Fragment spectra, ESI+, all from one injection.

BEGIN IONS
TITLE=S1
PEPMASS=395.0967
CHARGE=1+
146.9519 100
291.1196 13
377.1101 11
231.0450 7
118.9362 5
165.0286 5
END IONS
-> The ion is C18H19O10+. A better scan would help confirm this. Much of the strong signal is not assigned to this ion. RT 3439 s. Collision energy 35.

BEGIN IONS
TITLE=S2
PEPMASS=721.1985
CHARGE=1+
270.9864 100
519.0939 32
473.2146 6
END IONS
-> Tentative formulas, best first: C34H33N4O14+ (91% of fragment height). RT 3436 s. Collision energy 35.

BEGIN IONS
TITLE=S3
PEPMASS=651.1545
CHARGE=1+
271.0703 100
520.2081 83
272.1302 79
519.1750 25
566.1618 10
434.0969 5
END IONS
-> The ion is C29H31O17+. A better scan would help confirm this. Much of the strong signal is not assigned to this ion. RT 3459 s. Collision energy 35.

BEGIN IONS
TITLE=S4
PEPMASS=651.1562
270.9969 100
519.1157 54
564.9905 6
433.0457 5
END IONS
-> The ion is C29H31O17+. A better scan would help confirm this. Much of the strong signal is not assigned to this ion. RT 3436 s. Collision energy 35.

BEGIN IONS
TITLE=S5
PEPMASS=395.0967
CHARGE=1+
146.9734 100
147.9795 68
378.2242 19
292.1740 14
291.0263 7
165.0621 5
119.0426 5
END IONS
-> The ion is C18H19O10+. A better scan would help confirm this. Much of the strong signal is not assigned to this ion. RT 3442 s. Collision energy 35.

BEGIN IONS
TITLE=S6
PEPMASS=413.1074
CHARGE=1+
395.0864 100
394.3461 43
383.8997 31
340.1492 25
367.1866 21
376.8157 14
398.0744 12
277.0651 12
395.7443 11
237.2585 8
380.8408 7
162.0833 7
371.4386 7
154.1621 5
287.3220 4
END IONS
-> Tentative composition C18H21O11+. Another ion of the same compound would help confirm this. Much of the strong signal is not assigned to this ion. RT 3439 s. Collision energy 35.

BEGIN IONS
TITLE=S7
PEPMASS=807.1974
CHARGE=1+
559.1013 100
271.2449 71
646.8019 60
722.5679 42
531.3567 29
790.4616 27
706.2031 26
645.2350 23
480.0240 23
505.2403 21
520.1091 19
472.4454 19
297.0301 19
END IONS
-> Tentative composition C36H39O21+. Another ion of the same compound would help confirm this. Much of the strong signal is not assigned to this ion. RT 3424 s. Collision energy 35.

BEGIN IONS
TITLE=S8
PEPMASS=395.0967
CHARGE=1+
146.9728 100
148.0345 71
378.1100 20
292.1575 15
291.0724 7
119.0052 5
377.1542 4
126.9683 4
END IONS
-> The ion is C18H19O10+. A better scan would help confirm this. Much of the strong signal is not assigned to this ion. RT 3443 s. Collision energy 35.

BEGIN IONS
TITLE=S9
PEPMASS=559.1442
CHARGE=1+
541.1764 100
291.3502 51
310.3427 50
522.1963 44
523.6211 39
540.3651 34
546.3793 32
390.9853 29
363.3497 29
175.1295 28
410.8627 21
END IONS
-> Tentative composition C27H27O13+. A better scan would help confirm this. Much of the strong signal is not assigned to this ion. RT 3432 s. Collision energy 35.

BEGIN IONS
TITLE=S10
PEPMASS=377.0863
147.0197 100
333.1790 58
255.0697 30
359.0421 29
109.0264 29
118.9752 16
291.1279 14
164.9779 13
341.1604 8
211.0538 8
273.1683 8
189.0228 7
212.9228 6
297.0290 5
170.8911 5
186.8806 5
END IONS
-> Tentative composition C18H17O9+. Another ion of the same compound would help confirm this. Much of the strong signal is not assigned to this ion. RT 3425 s. Collision energy 35.

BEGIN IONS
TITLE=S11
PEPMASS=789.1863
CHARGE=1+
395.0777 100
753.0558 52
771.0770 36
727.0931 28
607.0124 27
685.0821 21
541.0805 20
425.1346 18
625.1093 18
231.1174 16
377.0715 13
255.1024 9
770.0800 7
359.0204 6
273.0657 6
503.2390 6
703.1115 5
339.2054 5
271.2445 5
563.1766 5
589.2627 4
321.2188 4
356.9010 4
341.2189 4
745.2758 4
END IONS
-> Tentative composition C36H37O20+. RT 3444 s. Collision energy 35.

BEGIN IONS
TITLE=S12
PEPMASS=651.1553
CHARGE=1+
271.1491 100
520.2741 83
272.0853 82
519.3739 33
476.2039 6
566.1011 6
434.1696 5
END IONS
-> The ion is C29H31O17+. A better scan would help confirm this. RT 3455 s. Collision energy 35.

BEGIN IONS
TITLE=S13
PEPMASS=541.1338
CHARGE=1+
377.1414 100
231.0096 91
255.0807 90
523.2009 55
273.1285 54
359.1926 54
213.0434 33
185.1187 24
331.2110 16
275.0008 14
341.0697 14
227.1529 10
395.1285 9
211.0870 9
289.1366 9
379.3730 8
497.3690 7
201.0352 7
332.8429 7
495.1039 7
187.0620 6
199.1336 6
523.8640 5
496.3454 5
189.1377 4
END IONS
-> Tentative composition C27H25O12+. Another ion of the same compound would help confirm this. RT 3425 s. Collision energy 35.

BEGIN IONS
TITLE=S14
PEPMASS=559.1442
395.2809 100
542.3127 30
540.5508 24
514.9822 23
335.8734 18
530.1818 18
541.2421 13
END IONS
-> Tentative composition C27H27O13+. A better scan would help confirm this. Much of the strong signal is not assigned to this ion. RT 3430 s. Collision energy 35.

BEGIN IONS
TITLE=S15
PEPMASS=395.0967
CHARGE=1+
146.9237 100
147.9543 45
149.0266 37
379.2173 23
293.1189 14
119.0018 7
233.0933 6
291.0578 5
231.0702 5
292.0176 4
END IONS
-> The ion is C18H19O10+. A better scan would help confirm this. Much of the strong signal is not assigned to this ion. RT 3424 s. Collision energy 35.

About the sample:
Listed for the study as a whole: Petroselinum crispum, blank sample
MS platform: LTQ-FT (Thermo Fisher Scientific)
Sample: organism: Petroselinum crispum; cultivar: Paramount; treatment: greenhouse grown, 34S labeled; tissue: shoot
Study: LC-MS analysis of parsley
